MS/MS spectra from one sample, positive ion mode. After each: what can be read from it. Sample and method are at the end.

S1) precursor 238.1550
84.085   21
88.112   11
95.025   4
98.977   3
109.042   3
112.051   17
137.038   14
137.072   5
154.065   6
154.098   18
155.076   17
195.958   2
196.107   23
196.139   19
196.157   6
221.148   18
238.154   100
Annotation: Ion formula probably C12H20N3O2+. Another ion of the same compound would help confirm this. tR 526 s.

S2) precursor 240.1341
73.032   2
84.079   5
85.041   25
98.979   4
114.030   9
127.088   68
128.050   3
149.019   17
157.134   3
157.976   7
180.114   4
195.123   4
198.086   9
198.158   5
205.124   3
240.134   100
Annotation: Ion formula probably C11H18N3O3+. (p = 0.59). tR 526 s.
Peak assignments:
85.041 = C3H5N2O+
114.030 = C3H4N3O2+
127.088 = C6H11N2O+
157.134 = C8H17N2O+ (loss of C3HNO2)
180.114 = C9H14N3O+ (loss of C2H4O2)
198.086 = C8H12N3O3+ (loss of C3H6)
240.134 = C11H18N3O3+ (precursor)

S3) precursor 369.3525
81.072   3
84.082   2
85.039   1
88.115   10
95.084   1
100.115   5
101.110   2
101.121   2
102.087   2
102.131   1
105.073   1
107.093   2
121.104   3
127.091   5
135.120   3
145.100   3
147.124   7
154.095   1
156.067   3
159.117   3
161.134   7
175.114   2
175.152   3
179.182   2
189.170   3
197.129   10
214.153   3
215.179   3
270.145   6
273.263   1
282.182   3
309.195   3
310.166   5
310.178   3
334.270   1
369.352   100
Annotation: Small ions: 159.117 C12H15+, 147.124 C5H15N4O+, 85.039 C3H5N2O+, 84.082 C5H10N+. Commonly read as 84.082 (lysine or pipecolate immonium), though other structures fit. tR 527 s.

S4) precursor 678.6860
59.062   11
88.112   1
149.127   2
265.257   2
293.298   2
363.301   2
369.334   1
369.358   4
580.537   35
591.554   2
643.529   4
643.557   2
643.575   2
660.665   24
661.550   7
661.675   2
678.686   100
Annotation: Reads as inorganic or metal-containing ion. (p = 0.80). tR 527 s.

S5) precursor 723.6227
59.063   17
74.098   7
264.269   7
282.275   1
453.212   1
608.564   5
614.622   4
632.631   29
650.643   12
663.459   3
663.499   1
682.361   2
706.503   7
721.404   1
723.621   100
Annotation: The ion is C43H83N2O6+. Another ion of the same compound would help confirm this. tR 530 s.

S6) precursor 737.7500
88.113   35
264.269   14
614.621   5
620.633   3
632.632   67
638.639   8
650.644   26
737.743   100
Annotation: Ranked ion formulas (unconfirmed): C47H97N2O3+ (50% of fragment height). Small ions: 88.113 C5H14N+. tR 530 s.

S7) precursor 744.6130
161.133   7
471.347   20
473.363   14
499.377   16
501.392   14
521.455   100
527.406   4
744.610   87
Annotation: Ion formula probably C46H82NO6+. tR 530 s.
Peak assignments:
161.133 = C12H17+
471.347 = C30H47O4+
473.363 = C30H49O4+
499.377 = C32H51O4+
501.392 = C32H53O4+
521.455 = C33H61O4+
744.610 = C46H82NO6+ (precursor)

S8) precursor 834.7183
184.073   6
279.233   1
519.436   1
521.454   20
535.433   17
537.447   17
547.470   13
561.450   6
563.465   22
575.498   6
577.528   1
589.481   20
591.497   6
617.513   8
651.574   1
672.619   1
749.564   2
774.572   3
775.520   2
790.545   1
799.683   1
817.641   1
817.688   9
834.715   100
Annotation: Ion formula probably C51H96NO7+. tR 530 s.
Peak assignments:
184.073 = C9H12O4+•
521.454 = C33H61O4+
547.470 = C35H63O4+
561.450 = C35H61O5+
563.465 = C35H63O5+
589.481 = C37H65O5+
591.497 = C37H67O5+
617.513 = C39H69O5+
672.619 = C40H82NO6+
834.715 = C51H96NO7+ (precursor)

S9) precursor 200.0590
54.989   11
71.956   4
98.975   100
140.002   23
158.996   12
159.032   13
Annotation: Reads as calcium adduct ion (CaC7H14NO3+). (p = 0.58). tR 531 s.

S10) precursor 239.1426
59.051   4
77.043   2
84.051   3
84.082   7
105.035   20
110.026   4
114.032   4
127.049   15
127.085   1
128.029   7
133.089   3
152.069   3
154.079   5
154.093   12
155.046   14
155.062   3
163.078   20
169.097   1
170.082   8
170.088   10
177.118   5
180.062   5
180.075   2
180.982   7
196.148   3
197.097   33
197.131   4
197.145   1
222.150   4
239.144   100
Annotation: Mass differences fit C3H6 to 197.097. tR 531 s.

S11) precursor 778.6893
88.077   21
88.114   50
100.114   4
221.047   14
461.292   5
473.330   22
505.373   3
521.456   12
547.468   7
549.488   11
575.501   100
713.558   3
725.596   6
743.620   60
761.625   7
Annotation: The ion is C48H92NO6+. A better scan would help confirm this. tR 532 s.

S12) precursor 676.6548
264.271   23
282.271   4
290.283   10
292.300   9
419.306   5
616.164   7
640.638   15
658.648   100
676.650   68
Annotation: Tentatively the lipid Cer 44:2;O2 (C44H85NO3, [M+H]+). (p = 0.97). tR 534 s.
Peak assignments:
264.271 = C18H34N+
292.300 = C20H38N+
640.638 = C44H82NO+ (loss of 2 H2O)
658.648 = C44H84NO2+ (loss of H2O)

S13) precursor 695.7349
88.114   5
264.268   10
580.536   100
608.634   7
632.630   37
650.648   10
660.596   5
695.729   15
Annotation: Reads as inorganic or metal-containing ion. (p = 0.80). tR 534 s.

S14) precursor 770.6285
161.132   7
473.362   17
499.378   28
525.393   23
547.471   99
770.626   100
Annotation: Ion formula probably C48H84NO6+. tR 535 s.
Peak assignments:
161.132 = C12H17+
473.362 = C30H49O4+
499.378 = C32H51O4+
525.393 = C34H53O4+
547.471 = C35H63O4+
770.626 = C48H84NO6+ (precursor)

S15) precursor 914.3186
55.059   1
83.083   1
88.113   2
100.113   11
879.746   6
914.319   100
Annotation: Small ions: 100.113 C6H14N+, 88.113 C5H14N+. tR 538 s.

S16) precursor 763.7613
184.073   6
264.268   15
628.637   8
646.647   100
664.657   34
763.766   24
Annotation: Ion C49H99N2O3+, likely [M+NH4]+ of C49H95NO3; structure open. (p = 0.75). tR 542 s.
Peak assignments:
264.268 = C18H34N+
646.647 = C43H84NO2+
763.766 = C49H99N2O3+ (precursor)

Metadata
Organism or sample type: Homo sapiens
Material: plasma
Clinical group: scleroderma, low risk of PAH
Method: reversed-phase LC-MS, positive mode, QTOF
Treatment: rest
Dataset: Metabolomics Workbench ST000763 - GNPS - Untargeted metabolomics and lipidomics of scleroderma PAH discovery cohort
